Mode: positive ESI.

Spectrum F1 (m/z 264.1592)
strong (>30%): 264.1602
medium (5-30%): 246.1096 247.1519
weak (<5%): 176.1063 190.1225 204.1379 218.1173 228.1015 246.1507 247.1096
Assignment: C15H22NO3+; most likely C15H21NO3 as [M+H]+. No structure assigned. RT = 2.7 min

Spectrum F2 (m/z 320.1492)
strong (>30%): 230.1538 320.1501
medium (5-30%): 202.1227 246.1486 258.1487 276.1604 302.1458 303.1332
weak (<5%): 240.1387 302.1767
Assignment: C17H22NO5+; most likely C17H21NO5 as [M+H]+. No structure assigned. RT = 2.7 min.
Annotated peaks: 202.1227 C13H16NO+ (C4H6O4 lost) | 230.1538 C15H20NO+ (C2H2O4 lost) | 240.1387 C16H18NO+ (CH4O4 lost) | 246.1486 C15H20NO2+ (C2H2O3 lost) | 258.1487 C16H20NO2+ (CH2O3 lost) | 276.1604 C16H22NO3+ (CO2 lost) | 320.1501 precursor

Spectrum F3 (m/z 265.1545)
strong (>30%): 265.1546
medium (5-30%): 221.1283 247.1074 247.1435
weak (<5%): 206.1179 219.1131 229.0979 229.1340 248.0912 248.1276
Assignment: Ion formula C14H21N2O3+; adduct and structure open. RT = 2.7 min

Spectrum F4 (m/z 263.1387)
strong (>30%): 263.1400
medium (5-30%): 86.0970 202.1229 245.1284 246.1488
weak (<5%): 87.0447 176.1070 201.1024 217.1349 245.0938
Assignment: Ion formula C14H19N2O3+; adduct and structure open. RT = 2.7 min.
Annotated peaks: 86.0970 C5H12N+ (C9H7NO3 lost) | 87.0447 C4H7O2+ (C10H12N2O lost) | 176.1070 C11H14NO+ (C3H5NO2 lost) | 201.1024 C12H13N2O+ (C2H6O2 lost) | 202.1229 C13H16NO+ (CH3NO2 lost) | 217.1349 C13H17N2O+ (CH2O2 lost) | 245.1284 C14H17N2O2+ (H2O lost) | 263.1400 precursor

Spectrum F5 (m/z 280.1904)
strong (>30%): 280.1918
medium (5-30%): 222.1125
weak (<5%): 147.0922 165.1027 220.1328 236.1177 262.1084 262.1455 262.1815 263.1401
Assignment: Ion formula C16H26NO3+; adduct and structure open. This scan alone may not settle the call. RT = 2.7 min

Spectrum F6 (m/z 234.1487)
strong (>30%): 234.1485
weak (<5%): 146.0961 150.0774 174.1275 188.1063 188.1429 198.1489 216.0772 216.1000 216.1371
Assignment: Best ion formula, uncertain: C14H20NO2+. RT = 2.8 min

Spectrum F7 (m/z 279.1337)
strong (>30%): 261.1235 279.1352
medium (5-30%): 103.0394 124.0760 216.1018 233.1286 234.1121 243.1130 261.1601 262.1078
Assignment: Best ion formula, uncertain: C14H19N2O4+. RT = 2.8 min.
Annotated peaks: 103.0394 C4H7O3+ (C10H12N2O lost) | 124.0760 C7H10NO+ (C7H9NO3 lost) | 216.1018 C13H14NO2+ (CH5NO2 lost) | 233.1286 C13H17N2O2+ (CH2O2 lost) | 234.1121 C13H16NO3+ (CH3NO lost) | 243.1130 C14H15N2O2+ (2 H2O lost) | 261.1235 C14H17N2O3+ (H2O lost) | 262.1078 C14H16NO4+ (NH3 lost) | 279.1352 precursor

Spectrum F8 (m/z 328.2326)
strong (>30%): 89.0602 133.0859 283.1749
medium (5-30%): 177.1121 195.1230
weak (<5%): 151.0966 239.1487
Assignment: [M+NH4]+ of C14H30O7; best candidate, uncertain: CCOCCOCCOCCOCCOCCOCCO. Class: Organooxygen compounds. RT = 2.8 min.
Ranked candidates for C14H30O7 [M+NH4]+: CCOCCOCCOCCOCCOCCOCCO (63%) | something else (37%)
Annotated peaks: 89.0602 C4H9O2+ | 177.1121 C8H17O4+ (C6H17NO3 lost) | 195.1230 C8H19O5+ (C6H15NO2 lost) | 239.1487 C10H23O6+ (C4H11NO lost) | 283.1749 C12H27O7+ (C2H7N lost)

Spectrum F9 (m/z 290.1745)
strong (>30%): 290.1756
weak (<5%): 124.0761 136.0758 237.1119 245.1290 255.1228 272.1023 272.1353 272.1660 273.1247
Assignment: Best ion formula, uncertain: C17H24NO3+. RT = 2.9 min.
Annotated peaks: 124.0761 C7H10NO+ (C10H14O2 lost) | 136.0758 C8H10NO+ (C9H14O2 lost) | 272.1660 C17H22NO2+ (H2O lost) | 290.1756 precursor

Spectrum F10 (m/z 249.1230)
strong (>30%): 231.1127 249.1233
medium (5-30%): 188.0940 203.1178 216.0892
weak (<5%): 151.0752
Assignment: C13H17N2O3+; most likely C13H16N2O3 as [M+H]+. No structure assigned. RT = 2.9 min.
Ranked candidates for C13H16N2O3 [M+H]+: Cc1c(N)c(O)c2c(C)c3n(c2c1O)CCC3O (5%) | Cc1c(CO)c2c(n1C)C(=O)C=C(N(C)C)C2=O (5%) | CC1=C(N2CC2)C(=O)C(CCO)=C(N2CC2)C1=O (3%) | something else (87%)
Annotated peaks: 203.1178 C12H15N2O+ (CH2O2 lost) | 231.1127 C13H15N2O2+ (H2O lost) | 249.1233 precursor

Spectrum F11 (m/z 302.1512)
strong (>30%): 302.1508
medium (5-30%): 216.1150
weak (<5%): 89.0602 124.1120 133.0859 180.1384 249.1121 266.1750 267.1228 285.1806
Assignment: Mass differences fit HCl to 266.1750. Fragments with one fitting formula: 124.1120 C8H14N+, 89.0602 C4H9O2+. RT = 2.9 min

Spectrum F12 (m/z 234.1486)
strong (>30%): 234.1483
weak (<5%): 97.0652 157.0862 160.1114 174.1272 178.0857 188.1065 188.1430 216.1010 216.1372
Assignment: Best ion formula, uncertain: C14H20NO2+. RT = 2.9 min.
Annotated peaks: 97.0652 C6H9O+ (C8H11NO lost) | 174.1272 C12H16N+ (C2H4O2 lost) | 178.0857 C10H12NO2+ (C4H8 lost) | 188.1065 C12H14NO+ (C2H6O lost) | 188.1430 C13H18N+ (CH2O2 lost) | 234.1483 precursor

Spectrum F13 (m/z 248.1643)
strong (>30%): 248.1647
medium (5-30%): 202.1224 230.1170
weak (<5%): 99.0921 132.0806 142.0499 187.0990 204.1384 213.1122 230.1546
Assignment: Best ion formula, uncertain: C15H22NO2+. RT = 2.9 min

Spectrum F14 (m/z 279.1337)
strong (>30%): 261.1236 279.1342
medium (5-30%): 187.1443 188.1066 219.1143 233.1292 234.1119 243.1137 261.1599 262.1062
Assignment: Best ion formula, uncertain: C14H19N2O4+. RT = 2.9 min.
Annotated peaks: 188.1066 C12H14NO+ (C2H5NO3 lost) | 219.1143 C12H15N2O2+ (C2H4O2 lost) | 233.1292 C13H17N2O2+ (CH2O2 lost) | 243.1137 C14H15N2O2+ (2 H2O lost) | 261.1236 C14H17N2O3+ (H2O lost) | 279.1342 precursor

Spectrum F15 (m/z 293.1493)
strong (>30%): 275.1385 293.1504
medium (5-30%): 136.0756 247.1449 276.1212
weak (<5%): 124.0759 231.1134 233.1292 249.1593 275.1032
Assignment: Ion formula C15H21N2O4+; adduct and structure open. RT = 3.0 min

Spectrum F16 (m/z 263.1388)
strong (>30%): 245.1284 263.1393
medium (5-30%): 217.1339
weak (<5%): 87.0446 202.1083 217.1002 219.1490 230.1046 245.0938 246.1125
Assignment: C14H19N2O3+; most likely C14H18N2O3 as [M+H]+. No structure assigned. RT = 3.1 min.
Annotated peaks: 217.1339 C13H17N2O+ (CH2O2 lost) | 245.1284 C14H17N2O2+ (H2O lost) | 263.1393 precursor

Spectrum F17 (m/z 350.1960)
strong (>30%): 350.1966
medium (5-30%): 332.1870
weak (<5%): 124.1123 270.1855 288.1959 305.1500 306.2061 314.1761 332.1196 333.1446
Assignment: Best ion formula, uncertain: C19H28NO5+. This scan alone may not settle the call. RT = 3.1 min.
Annotated peaks: 124.1123 C8H14N+ | 270.1855 C18H24NO+ (CH4O4 lost) | 288.1959 C18H26NO2+ (CH2O3 lost) | 314.1761 C19H24NO3+ (2 H2O lost) | 332.1870 C19H26NO4+ (H2O lost) | 350.1966 precursor

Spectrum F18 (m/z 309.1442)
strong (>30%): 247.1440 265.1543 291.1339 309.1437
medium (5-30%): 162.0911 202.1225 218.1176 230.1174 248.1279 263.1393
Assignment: Ion formula C15H21N2O5+; adduct and structure open. RT = 3.1 min.
Annotated peaks: 162.0911 C10H12NO+ (C5H9NO4 lost) | 202.1225 C13H16NO+ (C2H5NO4 lost) | 218.1176 C13H16NO2+ (C2H5NO3 lost) | 230.1174 C14H16NO2+ (CH5NO3 lost) | 247.1440 C14H19N2O2+ (CH2O3 lost) | 248.1279 C14H18NO3+ (CH3NO2 lost) | 263.1393 C14H19N2O3+ (CH2O2 lost) | 291.1339 C15H19N2O4+ (H2O lost) | 309.1437 precursor

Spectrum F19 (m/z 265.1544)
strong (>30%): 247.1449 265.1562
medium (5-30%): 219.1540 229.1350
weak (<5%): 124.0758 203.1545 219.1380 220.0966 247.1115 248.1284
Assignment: Best ion formula, uncertain: C14H21N2O3+. RT = 3.2 min.
Annotated peaks: 124.0758 C7H10NO+ (C7H11NO2 lost) | 203.1545 C13H19N2+ (CH2O3 lost) | 220.0966 C12H14NO3+ (C2H7N lost) | 229.1350 C14H17N2O+ (2 H2O lost) | 247.1449 C14H19N2O2+ (H2O lost) | 248.1284 C14H18NO3+ (NH3 lost) | 265.1562 precursor

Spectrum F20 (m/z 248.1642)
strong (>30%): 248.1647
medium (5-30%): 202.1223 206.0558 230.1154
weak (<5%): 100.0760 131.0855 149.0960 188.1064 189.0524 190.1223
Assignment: Ion formula C15H22NO2+; adduct and structure open. RT = 3.2 min

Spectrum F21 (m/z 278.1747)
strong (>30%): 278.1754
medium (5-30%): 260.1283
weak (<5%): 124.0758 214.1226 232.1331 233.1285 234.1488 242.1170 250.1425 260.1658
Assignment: Ion formula C16H24NO3+; adduct and structure open. RT = 3.2 min.
Annotated peaks: 124.0758 C7H10NO+ (C9H14O2 lost) | 214.1226 C14H16NO+ (C2H8O2 lost) | 232.1331 C14H18NO2+ (C2H6O lost) | 234.1488 C14H20NO2+ (C2H4O lost) | 260.1658 C16H22NO2+ (H2O lost) | 278.1754 precursor

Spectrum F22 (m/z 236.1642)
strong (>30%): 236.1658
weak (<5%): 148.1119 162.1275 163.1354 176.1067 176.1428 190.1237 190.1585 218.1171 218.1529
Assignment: Ion formula C14H22NO2+; adduct and structure open. RT = 3.2 min.
Annotated peaks: 148.1119 C10H14N+ (C4H8O2 lost) | 162.1275 C11H16N+ (C3H6O2 lost) | 163.1354 C11H17N+• | 176.1067 C11H14NO+ (C3H8O lost) | 190.1237 C12H16NO+ (C2H6O lost) | 236.1658 precursor

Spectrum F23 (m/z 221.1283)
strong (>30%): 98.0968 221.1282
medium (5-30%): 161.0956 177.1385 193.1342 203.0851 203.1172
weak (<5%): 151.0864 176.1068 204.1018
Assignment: C12H17N2O2+; most likely C12H16N2O2 as [M+H]+. No structure assigned. This scan alone may not settle the call. RT = 3.2 min.
Annotated peaks: 98.0968 C6H12N+ (C6H5NO2 lost) | 151.0864 C8H11N2O+ (C4H6O lost) | 161.0956 C11H13O+ (CH4N2O lost) | 176.1068 C11H14NO+ (CH3NO lost) | 177.1385 C11H17N2+ (CO2 lost) | 193.1342 C11H17N2O+ (CO lost) | 204.1018 C12H14NO2+ (NH3 lost) | 221.1282 precursor

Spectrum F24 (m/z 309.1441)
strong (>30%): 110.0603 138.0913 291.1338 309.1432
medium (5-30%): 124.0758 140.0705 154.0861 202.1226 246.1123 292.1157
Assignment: Mass differences fit H2O to 291.1338. Formula candidates: C15H21N2O5+ (score 0.94, explains 59%). The first would be C15H20N2O5 as [M+H]+. Under C15H21N2O5+: fragment formulas: 291.1338 C15H19N2O4+, 246.1123 C14H16NO3+, 202.1226 C13H16NO+, 154.0861 C8H12NO2+, 140.0705 C7H10NO2+, 138.0913 C8H12NO+, 124.0758 C7H10NO+, 110.0603 C6H8NO+. RT = 3.3 min

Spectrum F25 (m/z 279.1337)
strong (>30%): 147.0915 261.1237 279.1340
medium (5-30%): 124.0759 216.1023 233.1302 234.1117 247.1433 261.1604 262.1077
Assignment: Best ion formula, uncertain: C14H19N2O4+. RT = 3.3 min.
Ranked candidates for C14H18N2O4 [M+H]+: alpha-ribazole, Cc1cc2ncn(C3OC(CO)C(O)C3O)c2cc1C (24%) | something else (76%)
Annotated peaks: 124.0759 C7H10NO+ (C7H9NO3 lost) | 147.0915 C9H11N2+ (C5H8O4 lost) | 216.1023 C13H14NO2+ (CH5NO2 lost) | 261.1237 C14H17N2O3+ (H2O lost) | 262.1077 C14H16NO4+ (NH3 lost) | 279.1340 precursor

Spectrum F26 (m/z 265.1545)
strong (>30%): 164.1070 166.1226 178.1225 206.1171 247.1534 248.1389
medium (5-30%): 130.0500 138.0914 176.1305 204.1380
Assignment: Fragments with one fitting formula: 166.1226 C10H16NO+, 164.1070 C10H14NO+, 138.0914 C8H12NO+, 130.0500 C5H8NO3+. RT = 3.4 min

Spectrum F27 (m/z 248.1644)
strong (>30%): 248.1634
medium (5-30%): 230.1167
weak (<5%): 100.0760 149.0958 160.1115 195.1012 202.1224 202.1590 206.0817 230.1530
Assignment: Mass differences fit CH2O2 to 202.1590, C2H6O to 202.1224. Fragments with one fitting formula: 100.0760 C5H10NO+. RT = 3.4 min

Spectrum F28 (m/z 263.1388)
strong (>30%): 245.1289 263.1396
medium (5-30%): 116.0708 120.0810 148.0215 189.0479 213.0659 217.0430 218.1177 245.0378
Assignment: C14H19N2O3+; most likely C14H18N2O3 as [M+H]+. No structure assigned. RT = 3.5 min

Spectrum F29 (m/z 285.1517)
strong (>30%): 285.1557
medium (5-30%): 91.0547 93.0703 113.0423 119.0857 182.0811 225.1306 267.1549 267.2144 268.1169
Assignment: Mass differences fit C2H4O2 to 225.1306. Fragments with one fitting formula: 119.0857 C9H11+, 93.0703 C7H9+, 91.0547 C7H7+. RT = 3.5 min

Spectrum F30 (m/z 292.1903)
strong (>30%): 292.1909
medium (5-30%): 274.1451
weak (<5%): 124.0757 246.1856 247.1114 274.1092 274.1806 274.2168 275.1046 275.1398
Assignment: C17H26NO3+; most likely C17H25NO3 as [M+H]+. No structure assigned. RT = 3.5 min.
Annotated peaks: 124.0757 C7H10NO+ (C10H16O2 lost) | 246.1856 C16H24NO+ (CH2O2 lost) | 274.1806 C17H24NO2+ (H2O lost) | 292.1909 precursor

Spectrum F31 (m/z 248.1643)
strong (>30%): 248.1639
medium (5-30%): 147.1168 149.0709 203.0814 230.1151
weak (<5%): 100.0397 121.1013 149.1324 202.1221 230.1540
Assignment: Best ion formula, uncertain: C15H22NO2+. RT = 3.5 min

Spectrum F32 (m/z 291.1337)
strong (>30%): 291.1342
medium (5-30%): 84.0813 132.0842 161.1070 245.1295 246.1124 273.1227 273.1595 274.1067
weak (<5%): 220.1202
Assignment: Ion formula C15H19N2O4+; adduct and structure open. This scan alone may not settle the call. RT = 3.6 min

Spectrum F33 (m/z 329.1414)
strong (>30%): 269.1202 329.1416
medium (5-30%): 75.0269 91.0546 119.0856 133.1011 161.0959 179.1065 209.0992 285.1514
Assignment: Mass differences fit C2H4O2 to 269.1202. Fragments with one fitting formula: 119.0856 C9H11+, 91.0546 C7H7+. RT = 3.7 min

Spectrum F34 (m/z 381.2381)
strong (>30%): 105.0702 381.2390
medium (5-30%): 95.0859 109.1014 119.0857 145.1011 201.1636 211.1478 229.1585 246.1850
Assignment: Fragments with one fitting formula: 145.1011 C11H13+, 119.0857 C9H11+, 109.1014 C8H13+, 105.0702 C8H9+, 95.0859 C7H11+. RT = 3.7 min

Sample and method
Source given for the study: environmental samples
Mass spectrometer: Q Exactive
Material: seawater extracted on PPL resin
Treatment: xenobiotic mix spike
Dose: 0 ng
Setting: coastal seawater pier
Storage ph: 7
Time: 20 h
Data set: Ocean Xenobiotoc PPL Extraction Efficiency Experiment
